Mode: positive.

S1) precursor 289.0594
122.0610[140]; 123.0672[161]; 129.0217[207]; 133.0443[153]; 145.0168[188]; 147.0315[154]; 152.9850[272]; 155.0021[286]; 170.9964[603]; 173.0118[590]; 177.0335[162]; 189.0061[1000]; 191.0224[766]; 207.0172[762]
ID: Likely metal adduct ion. RT = 0.5 min

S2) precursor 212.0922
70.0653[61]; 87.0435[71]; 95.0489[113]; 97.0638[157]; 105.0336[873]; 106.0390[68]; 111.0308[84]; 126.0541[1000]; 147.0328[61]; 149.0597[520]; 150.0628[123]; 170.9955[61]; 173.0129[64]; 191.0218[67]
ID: Ion C10H14NO4+, likely [M+H]+ of C10H13NO4; structure open. A better scan would help confirm this. RT = 0.5 min.
Peak formulas, by exact mass: 70.0653: C4H8N+; 87.0435: C4H7O2+; 95.0489: C6H7O+; 97.0638: C6H9O+; 105.0336: C7H5O+; 126.0541: C6H8NO2+; 149.0597: C9H9O2+

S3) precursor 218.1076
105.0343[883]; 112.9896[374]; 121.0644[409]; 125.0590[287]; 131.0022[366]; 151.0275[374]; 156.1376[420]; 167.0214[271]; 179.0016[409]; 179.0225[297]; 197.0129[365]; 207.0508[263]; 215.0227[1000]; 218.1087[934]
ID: Unassigned. RT = 0.6 min

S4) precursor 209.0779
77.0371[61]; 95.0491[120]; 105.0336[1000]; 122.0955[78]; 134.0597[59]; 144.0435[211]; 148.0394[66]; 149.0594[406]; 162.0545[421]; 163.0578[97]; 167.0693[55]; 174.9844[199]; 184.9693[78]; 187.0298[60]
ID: Unknown. RT = 0.7 min

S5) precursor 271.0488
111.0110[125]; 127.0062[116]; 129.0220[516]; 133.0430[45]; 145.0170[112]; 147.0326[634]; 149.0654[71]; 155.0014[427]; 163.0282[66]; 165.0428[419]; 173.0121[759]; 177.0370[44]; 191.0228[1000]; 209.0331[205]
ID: Likely metal adduct ion. RT = 0.4 min

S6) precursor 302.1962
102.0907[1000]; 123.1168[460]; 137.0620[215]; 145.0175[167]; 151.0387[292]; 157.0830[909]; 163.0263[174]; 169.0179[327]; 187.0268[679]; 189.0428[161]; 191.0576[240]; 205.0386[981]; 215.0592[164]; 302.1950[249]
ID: Ion formula probably C15H28NO5+. A better scan would help confirm this. Much of the strong signal is not assigned to this ion. RT = 0.7 min

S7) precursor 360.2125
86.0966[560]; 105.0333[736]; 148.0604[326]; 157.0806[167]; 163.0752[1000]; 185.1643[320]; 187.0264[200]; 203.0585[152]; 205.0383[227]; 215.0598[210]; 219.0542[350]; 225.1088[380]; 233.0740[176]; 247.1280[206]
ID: Ion formula probably C16H30N3O6+. This spectrum alone may not be enough to confirm it. RT = 0.7 min.
Peak formulas, by exact mass: 86.0966: C5H12N+; 105.0333: C7H5O+; 148.0604: C5H10NO4+; 163.0752: C10H11O2+; 185.1643: C10H21N2O+; 225.1088: C7H17N2O6+; 247.1280: C10H19N2O5+
Structure candidates for C16H29N3O6 [M+H]+, most likely first: Leu-Val-Glu, CC(C)CC(N)C(=O)NC(C(=O)NC(CCC(=O)O)C(=O)O)C(C)C 0.08; Ile-Val-Glu, CCC(C)C(N)C(=O)NC(C(=O)NC(CCC(=O)O)C(=O)O)C(C)C 0.04; not listed 0.88

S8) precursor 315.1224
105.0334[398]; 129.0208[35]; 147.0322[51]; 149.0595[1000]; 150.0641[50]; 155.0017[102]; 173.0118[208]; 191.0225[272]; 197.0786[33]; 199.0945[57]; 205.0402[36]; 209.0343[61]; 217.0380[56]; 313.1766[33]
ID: Likely Diethylene glycol dibenzoate, O=C(OCCOCCOC(=O)c1ccccc1)c1ccccc1 (C18H18O5, [M+H]+). A better scan would help confirm this. RT = 0.4 min.
Peak formulas, by exact mass: 105.0334: C7H5O+ benzoyl; 149.0595: C9H9O2+
Structure candidates for C18H18O5 [M+H]+, most likely first: Diethylene glycol dibenzoate, O=C(OCCOCCOC(=O)c1ccccc1)c1ccccc1 0.73; not listed 0.27

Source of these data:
Source: Homo sapiens
MS platform: impact
Material: feces
Clinical group: healthy
Extract: methanol-water (1:1)
Method: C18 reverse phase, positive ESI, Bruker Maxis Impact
Title: SEED Grants - - Fecal
Accession: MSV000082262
